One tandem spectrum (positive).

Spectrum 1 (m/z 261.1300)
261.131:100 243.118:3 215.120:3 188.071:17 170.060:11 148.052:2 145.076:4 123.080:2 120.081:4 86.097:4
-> Low-mass fragments fit 123.080 C8H11O+. No formula scored well. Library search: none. It comes off at 192 s.

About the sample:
Organism or sample type: Pseudo-nitzschia galaxiae
Mass spectrometer: Q-Exactive
This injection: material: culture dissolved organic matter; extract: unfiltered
Project: Pseudonitzschia Metabolomes
